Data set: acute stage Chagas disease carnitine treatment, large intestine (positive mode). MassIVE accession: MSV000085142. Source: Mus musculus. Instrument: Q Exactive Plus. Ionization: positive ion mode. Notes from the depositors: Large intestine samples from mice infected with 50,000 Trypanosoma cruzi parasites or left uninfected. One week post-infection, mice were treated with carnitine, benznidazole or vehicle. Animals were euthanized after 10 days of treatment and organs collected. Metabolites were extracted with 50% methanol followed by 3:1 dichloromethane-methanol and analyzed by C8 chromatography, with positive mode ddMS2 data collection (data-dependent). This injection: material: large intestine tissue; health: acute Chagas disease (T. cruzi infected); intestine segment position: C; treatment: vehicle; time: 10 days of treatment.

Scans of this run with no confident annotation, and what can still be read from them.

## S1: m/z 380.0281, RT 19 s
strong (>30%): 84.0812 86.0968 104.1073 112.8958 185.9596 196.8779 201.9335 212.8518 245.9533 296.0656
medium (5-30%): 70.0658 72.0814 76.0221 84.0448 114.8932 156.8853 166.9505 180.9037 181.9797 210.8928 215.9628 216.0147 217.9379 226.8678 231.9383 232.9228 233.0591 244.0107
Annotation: Likely inorganic or metal-containing ion. Estimated probability 0.80.

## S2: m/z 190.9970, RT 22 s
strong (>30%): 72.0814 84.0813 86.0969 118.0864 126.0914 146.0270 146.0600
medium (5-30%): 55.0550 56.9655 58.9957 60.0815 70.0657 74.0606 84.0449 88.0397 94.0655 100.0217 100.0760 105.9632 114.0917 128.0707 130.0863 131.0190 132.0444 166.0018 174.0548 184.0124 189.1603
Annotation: No confident formula. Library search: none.

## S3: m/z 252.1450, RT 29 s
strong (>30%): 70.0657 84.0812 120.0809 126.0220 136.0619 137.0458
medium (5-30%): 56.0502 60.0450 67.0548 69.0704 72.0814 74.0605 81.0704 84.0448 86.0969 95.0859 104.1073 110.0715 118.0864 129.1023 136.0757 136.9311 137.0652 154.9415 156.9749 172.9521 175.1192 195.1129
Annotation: Losses from the precursor: C6H12O6 to 72.0814. By mass alone: 118.0864 C5H12NO2+, 110.0715 C5H8N3+, 104.1073 C5H14NO+, 86.0969 C5H12N+, 84.0812 C5H10N+, 74.0605 C3H8NO+, 72.0814 C4H10N+, 70.0657 C4H8N+, 69.0704 C5H9+, 60.0450 C2H6NO+, 56.0502 C3H6N+. Tentative formulas, best first: C11H18N5O2+ (score 0.15, explains 88%). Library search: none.

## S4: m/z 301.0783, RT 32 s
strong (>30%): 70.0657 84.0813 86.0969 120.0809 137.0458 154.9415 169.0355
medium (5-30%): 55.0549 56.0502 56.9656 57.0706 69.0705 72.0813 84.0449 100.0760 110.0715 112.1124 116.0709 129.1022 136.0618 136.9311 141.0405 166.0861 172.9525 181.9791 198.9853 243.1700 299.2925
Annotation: Losses from the precursor: C5H8O4 to 169.0355. Tentative formulas, best first: C10H13N4O7+ (score 0.64, explains 76%). If right, neutral C10H12N4O7, [M+H]+. If C10H13N4O7+: fragments: 166.0861 C9H12NO2+, 137.0458 C5H5N4O+, 120.0809 C8H10N+, 116.0709 C5H10NO2+, 110.0715 C5H8N3+, 100.0760 C5H10NO+, 84.0813 C5H10N+, 84.0449 C4H6NO+, 72.0813 C4H10N+, 70.0657 C4H8N+, 69.0705 C5H9+, 57.0706 C4H9+, 56.0502 C3H6N+, 55.0549 C4H7+. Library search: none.

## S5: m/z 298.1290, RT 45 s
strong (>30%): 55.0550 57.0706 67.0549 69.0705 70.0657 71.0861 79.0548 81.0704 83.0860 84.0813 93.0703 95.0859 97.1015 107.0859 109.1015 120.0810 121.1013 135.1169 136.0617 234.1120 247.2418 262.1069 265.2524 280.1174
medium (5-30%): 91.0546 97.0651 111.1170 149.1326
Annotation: Ion C14H20NO6+, likely [M+H]+ of C14H19NO6; structure open. A better scan would help confirm this. Estimated probability 0.71.
Annotated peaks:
m/z 280.1174 C14H18NO5+ (loss of H2O)
m/z 262.1069 C14H16NO4+ (loss of 2 H2O)
m/z 234.1120 C13H16NO3+ (loss of CH2O2 + H2O)
m/z 149.1326 C11H17+
m/z 136.0617 C4H10NO4+
m/z 135.1169 C10H15+
m/z 121.1013 C9H13+
m/z 120.0810 C8H10N+
m/z 111.1170 C8H15+
m/z 109.1015 C8H13+
m/z 107.0859 C8H11+
m/z 97.1015 C7H13+
m/z 97.0651 C6H9O+
m/z 95.0859 C7H11+
m/z 93.0703 C7H9+
m/z 91.0546 C7H7+
m/z 84.0813 C5H10N+
m/z 83.0860 C6H11+
m/z 81.0704 C6H9+
m/z 79.0548 C6H7+
m/z 71.0861 C5H11+
m/z 70.0657 C4H8N+
m/z 69.0705 C5H9+
m/z 67.0549 C5H7+
m/z 57.0706 C4H9+
m/z 55.0550 C4H7+

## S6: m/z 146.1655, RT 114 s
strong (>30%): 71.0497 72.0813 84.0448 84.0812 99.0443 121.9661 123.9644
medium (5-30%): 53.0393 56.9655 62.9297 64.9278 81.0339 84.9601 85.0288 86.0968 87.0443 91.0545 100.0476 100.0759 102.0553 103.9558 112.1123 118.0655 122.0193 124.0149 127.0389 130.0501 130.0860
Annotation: Composition C7H20N3+; not identified further. Much of the strong signal is not assigned to this ion.

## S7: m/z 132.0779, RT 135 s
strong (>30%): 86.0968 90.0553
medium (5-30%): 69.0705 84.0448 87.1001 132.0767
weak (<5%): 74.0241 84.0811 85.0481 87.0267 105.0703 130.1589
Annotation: By mass alone: 90.0553 C3H8NO2+, 84.0448 C4H6NO+, 69.0705 C5H9+. No confident formula. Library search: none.

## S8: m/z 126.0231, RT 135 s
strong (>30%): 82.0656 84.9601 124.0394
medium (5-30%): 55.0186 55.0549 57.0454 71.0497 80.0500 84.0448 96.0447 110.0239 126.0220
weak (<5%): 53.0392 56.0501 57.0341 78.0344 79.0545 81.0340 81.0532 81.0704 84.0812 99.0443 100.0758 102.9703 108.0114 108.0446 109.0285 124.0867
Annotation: No confident formula. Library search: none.

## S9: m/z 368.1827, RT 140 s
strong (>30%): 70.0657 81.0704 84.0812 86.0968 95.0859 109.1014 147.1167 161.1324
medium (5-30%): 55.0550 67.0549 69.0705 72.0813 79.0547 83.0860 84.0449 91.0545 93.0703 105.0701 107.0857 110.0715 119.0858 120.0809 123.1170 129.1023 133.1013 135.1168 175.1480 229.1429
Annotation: By mass alone: 161.1324 C12H17+, 147.1167 C11H15+, 135.1168 C10H15+, 133.1013 C10H13+, 123.1170 C9H15+, 120.0809 C8H10N+, 119.0858 C9H11+, 110.0715 C5H8N3+, 109.1014 C8H13+, 107.0857 C8H11+, 105.0701 C8H9+, 95.0859 C7H11+, 93.0703 C7H9+, 91.0545 C7H7+, 86.0968 C5H12N+, 84.0812 C5H10N+, 84.0449 C4H6NO+, 83.0860 C6H11+, 81.0704 C6H9+, 79.0547 C6H7+, 72.0813 C4H10N+, 70.0657 C4H8N+, 69.0705 C5H9+, 67.0549 C5H7+, 55.0550 C4H7+. Tentative formulas, best first: C17H26N3O6+ (score 0.11, explains 100%). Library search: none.

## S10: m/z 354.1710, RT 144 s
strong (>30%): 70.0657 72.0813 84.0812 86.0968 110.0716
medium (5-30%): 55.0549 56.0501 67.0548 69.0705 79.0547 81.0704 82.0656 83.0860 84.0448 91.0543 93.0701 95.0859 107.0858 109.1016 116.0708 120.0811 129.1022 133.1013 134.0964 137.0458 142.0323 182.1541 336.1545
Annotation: By mass alone: 134.0964 C9H12N+, 133.1013 C10H13+, 120.0811 C8H10N+, 116.0708 C5H10NO2+, 110.0716 C5H8N3+, 109.1016 C8H13+, 107.0858 C8H11+, 95.0859 C7H11+, 93.0701 C7H9+, 91.0543 C7H7+, 86.0968 C5H12N+, 84.0812 C5H10N+, 84.0448 C4H6NO+, 83.0860 C6H11+, 82.0656 C5H8N+, 81.0704 C6H9+, 79.0547 C6H7+, 72.0813 C4H10N+, 70.0657 C4H8N+, 69.0705 C5H9+, 67.0548 C5H7+, 56.0501 C3H6N+, 55.0549 C4H7+. No confident formula. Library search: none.

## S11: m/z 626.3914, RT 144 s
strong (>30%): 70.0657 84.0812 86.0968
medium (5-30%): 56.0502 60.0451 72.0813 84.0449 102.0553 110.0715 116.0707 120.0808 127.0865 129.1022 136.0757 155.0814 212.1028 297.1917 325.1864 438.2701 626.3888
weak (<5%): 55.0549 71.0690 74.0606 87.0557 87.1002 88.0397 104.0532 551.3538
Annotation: By mass alone: 120.0808 C8H10N+, 116.0707 C5H10NO2+, 110.0715 C5H8N3+, 102.0553 C4H8NO2+, 86.0968 C5H12N+, 84.0812 C5H10N+, 84.0449 C4H6NO+, 72.0813 C4H10N+, 70.0657 C4H8N+, 60.0451 C2H6NO+, 56.0502 C3H6N+. No confident formula. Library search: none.

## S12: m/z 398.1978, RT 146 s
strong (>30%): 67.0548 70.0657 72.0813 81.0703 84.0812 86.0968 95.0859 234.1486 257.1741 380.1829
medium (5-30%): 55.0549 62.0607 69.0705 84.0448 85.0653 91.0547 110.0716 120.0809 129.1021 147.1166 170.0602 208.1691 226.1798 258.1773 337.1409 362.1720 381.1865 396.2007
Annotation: By mass alone: 147.1166 C11H15+, 120.0809 C8H10N+, 110.0716 C5H8N3+, 95.0859 C7H11+, 91.0547 C7H7+, 86.0968 C5H12N+, 85.0653 C5H9O+, 84.0812 C5H10N+, 84.0448 C4H6NO+, 81.0703 C6H9+, 72.0813 C4H10N+, 70.0657 C4H8N+, 69.0705 C5H9+, 67.0548 C5H7+, 62.0607 C2H8NO+, 55.0549 C4H7+. No confident formula. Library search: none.

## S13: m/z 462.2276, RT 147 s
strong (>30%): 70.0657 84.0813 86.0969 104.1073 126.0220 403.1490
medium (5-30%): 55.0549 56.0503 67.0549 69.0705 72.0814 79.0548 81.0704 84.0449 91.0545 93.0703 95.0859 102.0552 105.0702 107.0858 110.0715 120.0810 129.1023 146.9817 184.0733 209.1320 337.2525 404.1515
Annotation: By mass alone: 120.0810 C8H10N+, 110.0715 C5H8N3+, 107.0858 C8H11+, 105.0702 C8H9+, 104.1073 C5H14NO+, 102.0552 C4H8NO2+, 95.0859 C7H11+, 93.0703 C7H9+, 91.0545 C7H7+, 86.0969 C5H12N+, 84.0813 C5H10N+, 84.0449 C4H6NO+, 81.0704 C6H9+, 79.0548 C6H7+, 72.0814 C4H10N+, 70.0657 C4H8N+, 69.0705 C5H9+, 67.0549 C5H7+, 56.0503 C3H6N+, 55.0549 C4H7+. Tentative formulas, best first: C20H36N3O7S+ (score 0.23, explains 87%). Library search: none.

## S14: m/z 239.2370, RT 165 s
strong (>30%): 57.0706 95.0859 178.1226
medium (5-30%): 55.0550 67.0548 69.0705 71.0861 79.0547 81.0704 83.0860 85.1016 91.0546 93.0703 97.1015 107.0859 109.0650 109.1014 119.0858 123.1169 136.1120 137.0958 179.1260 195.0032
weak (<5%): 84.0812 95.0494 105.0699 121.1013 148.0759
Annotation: Composition C16H31O+; not identified further. Estimated probability 1.00.
Annotated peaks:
m/z 123.1169 C9H15+
m/z 121.1013 C9H13+
m/z 109.1014 C8H13+
m/z 107.0859 C8H11+
m/z 97.1015 C7H13+
m/z 95.0859 C7H11+
m/z 93.0703 C7H9+
m/z 85.1016 C6H13+
m/z 83.0860 C6H11+
m/z 81.0704 C6H9+
m/z 79.0547 C6H7+
m/z 71.0861 C5H11+
m/z 69.0705 C5H9+
m/z 67.0548 C5H7+
m/z 57.0706 C4H9+
m/z 55.0550 C4H7+
Chance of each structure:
hexadec-1-yn-3-ol, C#CC(O)CCCCCCCCCCCCC as [M+H]+ (0.11)
Palmitic acid, CCCCCCCCCCCCCCCC(=O)O as [M+H-H2O]+ (0.03)
not listed (0.86)

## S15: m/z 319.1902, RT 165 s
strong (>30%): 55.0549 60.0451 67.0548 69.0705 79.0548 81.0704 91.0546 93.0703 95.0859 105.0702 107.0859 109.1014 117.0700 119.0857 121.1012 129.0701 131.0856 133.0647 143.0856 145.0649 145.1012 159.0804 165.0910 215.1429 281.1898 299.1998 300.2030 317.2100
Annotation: By mass alone: 145.1012 C11H13+, 143.0856 C11H11+, 131.0856 C10H11+, 129.0701 C10H9+, 121.1012 C9H13+, 119.0857 C9H11+, 117.0700 C9H9+, 109.1014 C8H13+, 107.0859 C8H11+, 105.0702 C8H9+, 95.0859 C7H11+, 93.0703 C7H9+, 91.0546 C7H7+, 81.0704 C6H9+, 79.0548 C6H7+, 69.0705 C5H9+, 67.0548 C5H7+, 60.0451 C2H6NO+, 55.0549 C4H7+. No confident formula. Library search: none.
